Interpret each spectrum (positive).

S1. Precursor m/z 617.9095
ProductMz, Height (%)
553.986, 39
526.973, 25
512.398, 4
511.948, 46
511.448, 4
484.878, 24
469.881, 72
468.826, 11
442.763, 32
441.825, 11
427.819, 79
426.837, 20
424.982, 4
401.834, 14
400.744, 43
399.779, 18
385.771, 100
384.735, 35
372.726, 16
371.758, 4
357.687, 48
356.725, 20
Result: Likely inorganic or metal-containing ion. tR 3321 s.

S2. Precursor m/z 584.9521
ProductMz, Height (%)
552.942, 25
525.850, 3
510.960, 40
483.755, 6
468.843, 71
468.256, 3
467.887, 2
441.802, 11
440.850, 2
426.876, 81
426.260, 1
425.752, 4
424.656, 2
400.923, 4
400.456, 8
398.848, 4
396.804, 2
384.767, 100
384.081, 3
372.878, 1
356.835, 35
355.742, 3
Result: Likely inorganic or metal-containing ion. tR 3321 s.

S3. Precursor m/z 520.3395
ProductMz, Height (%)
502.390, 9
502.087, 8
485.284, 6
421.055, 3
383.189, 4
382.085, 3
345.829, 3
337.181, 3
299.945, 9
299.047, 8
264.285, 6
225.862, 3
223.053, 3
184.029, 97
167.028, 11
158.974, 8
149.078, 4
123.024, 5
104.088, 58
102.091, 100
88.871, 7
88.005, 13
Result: Ion formula probably C26H51NO7P+. A better scan would help confirm this. tR 3321 s.

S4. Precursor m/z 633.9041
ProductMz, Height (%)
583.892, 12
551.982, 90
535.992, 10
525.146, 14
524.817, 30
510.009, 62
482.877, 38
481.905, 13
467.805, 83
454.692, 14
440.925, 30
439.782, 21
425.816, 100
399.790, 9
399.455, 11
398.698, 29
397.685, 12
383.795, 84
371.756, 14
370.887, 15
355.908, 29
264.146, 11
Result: Likely inorganic or metal-containing ion. tR 3321 s.

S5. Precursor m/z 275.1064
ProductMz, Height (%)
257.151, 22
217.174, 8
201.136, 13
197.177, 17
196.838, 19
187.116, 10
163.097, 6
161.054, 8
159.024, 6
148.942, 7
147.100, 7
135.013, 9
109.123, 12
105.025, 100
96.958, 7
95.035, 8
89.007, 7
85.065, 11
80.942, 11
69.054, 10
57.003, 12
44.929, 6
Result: Unassigned. tR 3321 s.

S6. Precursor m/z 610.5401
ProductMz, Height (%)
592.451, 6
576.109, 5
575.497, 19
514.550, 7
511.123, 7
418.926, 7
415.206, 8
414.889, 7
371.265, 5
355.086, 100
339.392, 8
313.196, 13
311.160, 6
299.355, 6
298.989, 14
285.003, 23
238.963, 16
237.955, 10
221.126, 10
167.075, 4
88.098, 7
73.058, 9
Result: Ion formula probably C37H72NO5+. tR 3322 s.

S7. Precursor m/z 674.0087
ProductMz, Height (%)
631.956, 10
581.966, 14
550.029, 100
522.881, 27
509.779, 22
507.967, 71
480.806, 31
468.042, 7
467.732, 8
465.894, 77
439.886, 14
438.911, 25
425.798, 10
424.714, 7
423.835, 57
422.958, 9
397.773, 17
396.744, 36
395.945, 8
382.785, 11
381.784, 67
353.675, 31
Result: Likely inorganic or metal-containing ion. tR 3322 s.

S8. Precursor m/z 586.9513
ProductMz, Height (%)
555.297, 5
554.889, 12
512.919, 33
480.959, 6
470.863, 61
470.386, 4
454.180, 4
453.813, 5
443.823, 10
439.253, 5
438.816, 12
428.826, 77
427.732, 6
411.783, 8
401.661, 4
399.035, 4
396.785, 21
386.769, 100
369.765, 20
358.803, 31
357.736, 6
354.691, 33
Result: Likely inorganic or metal-containing ion. tR 3322 s.

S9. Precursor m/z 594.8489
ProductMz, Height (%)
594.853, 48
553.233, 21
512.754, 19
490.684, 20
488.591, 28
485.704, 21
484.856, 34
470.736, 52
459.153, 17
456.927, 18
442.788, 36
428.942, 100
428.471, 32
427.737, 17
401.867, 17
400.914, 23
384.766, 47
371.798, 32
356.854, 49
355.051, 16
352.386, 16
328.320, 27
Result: Likely inorganic or metal-containing ion. tR 3323 s.

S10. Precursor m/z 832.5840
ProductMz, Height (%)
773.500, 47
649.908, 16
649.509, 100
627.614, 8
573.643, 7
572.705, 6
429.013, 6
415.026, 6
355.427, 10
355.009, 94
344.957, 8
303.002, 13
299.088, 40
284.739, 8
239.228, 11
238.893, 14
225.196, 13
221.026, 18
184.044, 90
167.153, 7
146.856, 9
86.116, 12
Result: Ion formula probably C46H84NNaO8P+. tR 3324 s.

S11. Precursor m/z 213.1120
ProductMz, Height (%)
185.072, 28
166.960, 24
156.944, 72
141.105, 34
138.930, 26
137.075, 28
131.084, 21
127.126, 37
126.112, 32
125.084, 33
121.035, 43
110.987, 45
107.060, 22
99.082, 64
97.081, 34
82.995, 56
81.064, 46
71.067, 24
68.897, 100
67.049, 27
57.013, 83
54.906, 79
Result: Not annotated. tR 3325 s.

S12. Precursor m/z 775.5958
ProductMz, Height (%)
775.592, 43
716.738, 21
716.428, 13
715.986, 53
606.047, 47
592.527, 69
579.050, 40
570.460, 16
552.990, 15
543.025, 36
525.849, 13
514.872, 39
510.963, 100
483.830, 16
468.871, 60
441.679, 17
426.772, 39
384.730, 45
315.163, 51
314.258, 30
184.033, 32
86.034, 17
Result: Ion formula probably C42H84N2O8P+. Some main peaks are unassigned, so the spectrum may be mixed. tR 3327 s.

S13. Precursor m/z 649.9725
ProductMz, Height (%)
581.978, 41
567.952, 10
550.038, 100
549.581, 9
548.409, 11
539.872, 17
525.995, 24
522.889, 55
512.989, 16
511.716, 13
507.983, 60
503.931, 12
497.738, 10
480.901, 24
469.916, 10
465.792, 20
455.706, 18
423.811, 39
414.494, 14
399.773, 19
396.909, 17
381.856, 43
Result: Likely inorganic or metal-containing ion. tR 3327 s.

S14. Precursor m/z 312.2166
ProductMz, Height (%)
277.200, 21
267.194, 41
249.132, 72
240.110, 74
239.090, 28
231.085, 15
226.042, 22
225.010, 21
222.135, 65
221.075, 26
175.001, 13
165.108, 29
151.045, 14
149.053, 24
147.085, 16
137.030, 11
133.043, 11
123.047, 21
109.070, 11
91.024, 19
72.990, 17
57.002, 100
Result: Ion formula probably C17H30NO4+. Another ion of the same compound would help confirm this. Some main peaks are unassigned, so the spectrum may be mixed. tR 3328 s.

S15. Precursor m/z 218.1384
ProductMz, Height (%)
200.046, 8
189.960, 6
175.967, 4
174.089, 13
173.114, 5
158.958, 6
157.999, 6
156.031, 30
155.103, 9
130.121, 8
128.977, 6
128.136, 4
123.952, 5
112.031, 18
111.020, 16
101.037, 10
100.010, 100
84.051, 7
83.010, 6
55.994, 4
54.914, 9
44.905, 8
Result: Ion formula probably C10H20NO4+. Some main peaks are unassigned, so the spectrum may be mixed. tR 3328 s.

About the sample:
Organism or sample type: Homo sapiens
Acquired on: Orbitrap Eclipse
Study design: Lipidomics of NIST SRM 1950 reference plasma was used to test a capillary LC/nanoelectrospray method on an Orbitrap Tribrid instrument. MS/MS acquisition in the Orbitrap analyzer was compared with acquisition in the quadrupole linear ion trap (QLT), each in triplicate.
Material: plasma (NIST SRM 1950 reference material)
Method: MS/MS in quadrupole linear ion trap
Study: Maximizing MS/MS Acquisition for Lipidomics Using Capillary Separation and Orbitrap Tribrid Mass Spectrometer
